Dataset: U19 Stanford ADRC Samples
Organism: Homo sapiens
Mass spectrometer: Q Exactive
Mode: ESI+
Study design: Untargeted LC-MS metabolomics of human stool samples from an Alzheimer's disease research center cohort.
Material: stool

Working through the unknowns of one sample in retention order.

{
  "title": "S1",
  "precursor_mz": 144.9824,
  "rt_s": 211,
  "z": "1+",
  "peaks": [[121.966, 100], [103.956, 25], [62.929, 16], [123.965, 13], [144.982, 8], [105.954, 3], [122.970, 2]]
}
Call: Reads as inorganic or metal-containing ion. Confidence 0.80.

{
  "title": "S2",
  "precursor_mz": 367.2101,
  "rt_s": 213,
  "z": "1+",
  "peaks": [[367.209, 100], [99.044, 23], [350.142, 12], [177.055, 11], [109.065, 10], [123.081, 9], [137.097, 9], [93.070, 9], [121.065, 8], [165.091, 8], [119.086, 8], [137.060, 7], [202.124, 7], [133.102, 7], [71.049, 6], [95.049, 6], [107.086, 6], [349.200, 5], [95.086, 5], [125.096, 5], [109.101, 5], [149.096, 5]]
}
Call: Ion formula probably C18H32NaO6+. A better scan would help confirm this. Confidence 0.58.
Fragment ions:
71.049 C4H7O+
93.070 C7H9+
95.049 C6H7O+
95.086 C7H11+
99.044 C5H7O2+
107.086 C8H11+
109.065 C7H9O+
109.101 C8H13+
119.086 C9H11+
121.065 C8H9O+
123.081 C8H11O+
125.096 C8H13O+
133.102 C10H13+
137.060 C8H9O2+
137.097 C9H13O+
149.096 C10H13O+
165.091 C10H13O2+
177.055 C10H9O3+
349.200 C18H30NaO5+ (H2O lost)
367.209 C18H32NaO6+ precursor

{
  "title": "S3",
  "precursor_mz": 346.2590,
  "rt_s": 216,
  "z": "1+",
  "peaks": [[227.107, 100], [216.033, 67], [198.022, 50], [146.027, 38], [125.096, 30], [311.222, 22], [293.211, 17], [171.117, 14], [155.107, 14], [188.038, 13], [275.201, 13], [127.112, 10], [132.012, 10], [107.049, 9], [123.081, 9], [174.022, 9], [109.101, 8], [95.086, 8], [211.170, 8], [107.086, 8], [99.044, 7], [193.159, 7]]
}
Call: Composition C18H36NO5+; not identified further. A better scan would help confirm this. Some main peaks are unassigned, so the spectrum may be mixed.

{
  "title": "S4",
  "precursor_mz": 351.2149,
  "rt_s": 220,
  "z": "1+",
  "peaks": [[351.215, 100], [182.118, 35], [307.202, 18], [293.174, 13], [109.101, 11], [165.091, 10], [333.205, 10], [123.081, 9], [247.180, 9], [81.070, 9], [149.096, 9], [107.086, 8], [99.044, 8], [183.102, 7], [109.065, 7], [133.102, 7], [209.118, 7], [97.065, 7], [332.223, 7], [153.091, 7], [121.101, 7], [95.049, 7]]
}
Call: Ion C18H32NaO5+, likely [M+Na]+ of C18H32O5; structure open. A better scan would help confirm this. Confidence 0.77.
Fragment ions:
81.070 C6H9+
95.049 C6H7O+
97.065 C6H9O+
99.044 C5H7O2+
107.086 C8H11+
109.065 C7H9O+
109.101 C8H13+
121.101 C9H13+
123.081 C8H11O+
133.102 C10H13+
149.096 C10H13O+
153.091 C9H13O2+
165.091 C10H13O2+
183.102 C10H15O3+
209.118 C12H17O3+
351.215 C18H32NaO5+ precursor

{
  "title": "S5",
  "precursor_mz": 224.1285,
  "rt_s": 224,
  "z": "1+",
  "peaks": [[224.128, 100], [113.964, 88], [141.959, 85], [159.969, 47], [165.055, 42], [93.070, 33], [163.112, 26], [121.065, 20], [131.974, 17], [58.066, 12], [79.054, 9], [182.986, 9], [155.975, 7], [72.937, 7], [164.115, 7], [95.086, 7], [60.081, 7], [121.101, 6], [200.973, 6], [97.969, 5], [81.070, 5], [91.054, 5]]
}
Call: Composition C12H18NO3+; not identified further. A better scan would help confirm this. Some main peaks are unassigned, so the spectrum may be mixed.

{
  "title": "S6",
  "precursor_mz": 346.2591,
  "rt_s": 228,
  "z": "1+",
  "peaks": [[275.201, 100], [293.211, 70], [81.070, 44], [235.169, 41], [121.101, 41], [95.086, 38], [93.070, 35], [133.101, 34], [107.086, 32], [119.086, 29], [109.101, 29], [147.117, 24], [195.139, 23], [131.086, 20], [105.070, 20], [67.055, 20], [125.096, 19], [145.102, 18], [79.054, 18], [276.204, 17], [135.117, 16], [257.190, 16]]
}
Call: Tentatively the lipid FA 18:2;O3 (C18H32O5, [M+NH4]+). Confidence 0.68.
Fragment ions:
67.055 C5H7+
79.054 C6H7+
81.070 C6H9+
93.070 C7H9+
95.086 C7H11+
105.070 C8H9+
107.086 C8H11+
109.101 C8H13+
119.086 C9H11+
121.101 C9H13+
125.096 C8H13O+
131.086 C10H11+
133.101 C10H13+
135.117 C10H15+
145.102 C11H13+
147.117 C11H15+
235.169 C15H23O2+
257.190 C18H25O+ (H11NO4 lost)
275.201 C18H27O2+ (H9NO3 lost)
293.211 C18H29O3+ (2 H2O + NH3 lost)

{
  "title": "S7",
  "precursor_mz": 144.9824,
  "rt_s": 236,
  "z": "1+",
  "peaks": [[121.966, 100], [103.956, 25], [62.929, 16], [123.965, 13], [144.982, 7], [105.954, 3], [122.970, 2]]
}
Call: Reads as inorganic or metal-containing ion. Confidence 0.80.

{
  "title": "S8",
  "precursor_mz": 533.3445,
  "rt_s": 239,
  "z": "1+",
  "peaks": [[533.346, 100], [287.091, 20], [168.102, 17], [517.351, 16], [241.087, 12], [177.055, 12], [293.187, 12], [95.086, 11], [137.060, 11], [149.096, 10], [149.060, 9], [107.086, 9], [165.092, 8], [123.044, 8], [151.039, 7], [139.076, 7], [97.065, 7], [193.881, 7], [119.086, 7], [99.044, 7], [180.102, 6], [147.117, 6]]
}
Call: Ion C29H50NaO7+, likely [M+Na]+ of C29H50O7; structure open. Another ion of the same compound would help confirm this. Confidence 0.71.
Fragment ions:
95.086 C7H11+
97.065 C6H9O+
99.044 C5H7O2+
107.086 C8H11+
119.086 C9H11+
123.044 C7H7O2+
137.060 C8H9O2+
139.076 C8H11O2+
147.117 C11H15+
149.060 C9H9O2+
149.096 C10H13O+
151.039 C8H7O3+
165.092 C10H13O2+
177.055 C10H9O3+
241.087 C15H13O3+
533.346 C29H50NaO7+ precursor
